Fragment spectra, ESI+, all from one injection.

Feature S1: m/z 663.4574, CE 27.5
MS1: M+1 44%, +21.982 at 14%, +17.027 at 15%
strong (>30%): 91.952 495.268 [C30H40O4P+ (C12H24 lost)] 551.328 [C34H48O4P+ (C8H16 lost)]
medium (5-30%): 50.067 51.965 56.915 138.086 439.206 [C26H32O4P+] 440.267 607.385
Which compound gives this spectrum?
Tentatively Tris(2,4-di-tert-butylphenyl)phosphate, CC(C)(C)c1ccc(OP(=O)(Oc2ccc(C(C)(C)C)cc2C(C)(C)C)Oc2ccc(C(C)(C)C)cc2C(C)(C)C)c(C(C)(C)C)c1 (C42H63O4P, [M+H]+). A better scan would help confirm this. Estimated probability 0.64. Retention time: 23.4 min.
Candidates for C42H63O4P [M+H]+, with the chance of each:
Tris(2,4-di-tert-butylphenyl)phosphate, CC(C)(C)c1ccc(OP(=O)(Oc2ccc(C(C)(C)C)cc2C(C)(C)C)Oc2ccc(C(C)(C)C)cc2C(C)(C)C)c(C(C)(C)C)c1, p=0.64
tris(3,5-ditert-butylphenyl) phosphate, CC(C)(C)c1cc(OP(=O)(Oc2cc(C(C)(C)C)cc(C(C)(C)C)c2)Oc2cc(C(C)(C)C)cc(C(C)(C)C)c2)cc(C(C)(C)C)c1, p=0.06
not listed, p=0.30

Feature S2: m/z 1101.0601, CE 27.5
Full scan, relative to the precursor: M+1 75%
strong (>30%): 83.086 [C6H11+] 91.949 95.086 [C7H11+] 577.524 801.767 [C53H101O4+] 827.786 [C55H103O4+]
medium (5-30%): 81.070 [C6H9+] 85.102 [C6H13+] 89.106 97.102 [C7H13+] 109.102 [C8H13+] 226.956 258.174 305.679 489.508 [C34H65O+]
Identity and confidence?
Composition C71H138NO6+; not identified further. Likely class: Glycerolipids. Estimated probability 1.00. Retention time: 23.4 min.

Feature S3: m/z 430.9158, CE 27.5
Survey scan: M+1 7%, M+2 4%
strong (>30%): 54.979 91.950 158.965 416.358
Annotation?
Reads as inorganic or metal-containing ion. Estimated probability 0.65. Retention time: 23.5 min.

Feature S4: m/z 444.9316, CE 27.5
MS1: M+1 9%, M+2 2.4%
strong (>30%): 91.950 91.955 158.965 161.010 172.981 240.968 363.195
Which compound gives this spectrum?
Reads as inorganic or metal-containing ion. Estimated probability 0.80. Retention time: 23.6 min.

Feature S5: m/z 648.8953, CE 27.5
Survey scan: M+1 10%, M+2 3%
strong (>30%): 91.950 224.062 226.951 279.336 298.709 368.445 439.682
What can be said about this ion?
Reads as inorganic or metal-containing ion. Estimated probability 0.65. Retention time: 23.7 min.

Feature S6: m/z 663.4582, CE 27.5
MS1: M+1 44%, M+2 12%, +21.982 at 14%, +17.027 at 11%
strong (>30%): 439.204 [C26H32O4P+] 495.268 [C30H40O4P+ (C12H24 lost)] 551.330 [C34H48O4P+ (C8H16 lost)]
medium (5-30%): 84.059 91.950 141.050 233.977 606.805 616.881 628.036
Best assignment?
Tentatively Tris(2,4-di-tert-butylphenyl)phosphate, CC(C)(C)c1ccc(OP(=O)(Oc2ccc(C(C)(C)C)cc2C(C)(C)C)Oc2ccc(C(C)(C)C)cc2C(C)(C)C)c(C(C)(C)C)c1 (C42H63O4P, [M+H]+). A better scan would help confirm this. Estimated probability 0.64. Retention time: 23.7 min.
Candidates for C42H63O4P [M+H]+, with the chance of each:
Tris(2,4-di-tert-butylphenyl)phosphate, CC(C)(C)c1ccc(OP(=O)(Oc2ccc(C(C)(C)C)cc2C(C)(C)C)Oc2ccc(C(C)(C)C)cc2C(C)(C)C)c(C(C)(C)C)c1, p=0.64
tris(3,5-ditert-butylphenyl) phosphate, CC(C)(C)c1cc(OP(=O)(Oc2cc(C(C)(C)C)cc(C(C)(C)C)c2)Oc2cc(C(C)(C)C)cc(C(C)(C)C)c2)cc(C(C)(C)C)c1, p=0.06
not listed, p=0.30

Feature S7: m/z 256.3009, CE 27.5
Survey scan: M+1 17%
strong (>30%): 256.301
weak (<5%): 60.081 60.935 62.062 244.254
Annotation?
Best ion formula, uncertain: C17H38N+. Retention time: 23.7 min.

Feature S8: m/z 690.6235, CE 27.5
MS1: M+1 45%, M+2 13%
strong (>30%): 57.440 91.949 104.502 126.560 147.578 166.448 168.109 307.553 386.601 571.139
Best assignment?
Composition C47H80NO2+; not identified further. A better scan would help confirm this. Much of the strong signal is not assigned to this ion. Retention time: 23.9 min.

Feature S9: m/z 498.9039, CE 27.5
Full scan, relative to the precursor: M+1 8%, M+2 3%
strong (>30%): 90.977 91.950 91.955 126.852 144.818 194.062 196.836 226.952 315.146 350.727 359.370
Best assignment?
Reads as inorganic or metal-containing ion. Estimated probability 0.65. Retention time: 23.9 min.

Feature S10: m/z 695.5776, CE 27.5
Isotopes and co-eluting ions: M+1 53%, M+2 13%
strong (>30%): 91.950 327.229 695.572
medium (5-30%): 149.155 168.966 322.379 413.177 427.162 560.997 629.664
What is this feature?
Best ion formula, uncertain: C47H76NaO2+. This ion alone may not settle the call. Retention time: 24.0 min.

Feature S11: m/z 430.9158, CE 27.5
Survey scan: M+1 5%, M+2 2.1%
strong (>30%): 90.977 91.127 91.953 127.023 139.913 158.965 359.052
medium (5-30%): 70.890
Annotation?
Reads as inorganic or metal-containing ion. Estimated probability 0.65. Retention time: 24.0 min.

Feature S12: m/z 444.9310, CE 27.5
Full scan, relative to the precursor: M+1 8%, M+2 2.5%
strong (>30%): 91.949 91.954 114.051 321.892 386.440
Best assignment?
Reads as inorganic or metal-containing ion. Estimated probability 0.65. Retention time: 24.0 min.

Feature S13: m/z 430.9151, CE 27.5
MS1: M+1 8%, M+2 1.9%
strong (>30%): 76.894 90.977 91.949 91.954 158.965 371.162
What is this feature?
Reads as inorganic or metal-containing ion. Estimated probability 0.80. Retention time: 24.3 min.

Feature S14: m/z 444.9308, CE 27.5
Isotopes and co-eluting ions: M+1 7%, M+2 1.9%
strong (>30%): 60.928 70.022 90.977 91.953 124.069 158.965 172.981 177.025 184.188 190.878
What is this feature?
Reads as inorganic or metal-containing ion. Estimated probability 0.80. Retention time: 24.4 min.

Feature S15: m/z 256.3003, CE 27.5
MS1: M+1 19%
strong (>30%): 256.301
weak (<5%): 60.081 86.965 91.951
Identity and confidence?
Composition C17H38N+; not identified further. Retention time: 24.4 min.

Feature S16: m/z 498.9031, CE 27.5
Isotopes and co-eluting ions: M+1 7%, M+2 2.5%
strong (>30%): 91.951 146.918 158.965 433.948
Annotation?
Reads as inorganic or metal-containing ion. Estimated probability 0.65. Retention time: 24.4 min.

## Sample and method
Species: Mus musculus
Acquired on: Thermo Q Exactive Orbitrap
Study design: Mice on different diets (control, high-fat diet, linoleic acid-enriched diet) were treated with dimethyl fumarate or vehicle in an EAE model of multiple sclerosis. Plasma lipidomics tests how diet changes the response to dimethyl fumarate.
Sample metadata: medium: high-fat diet; material: blood plasma; treatment: dimethyl fumarate; diet: HFD
Dataset: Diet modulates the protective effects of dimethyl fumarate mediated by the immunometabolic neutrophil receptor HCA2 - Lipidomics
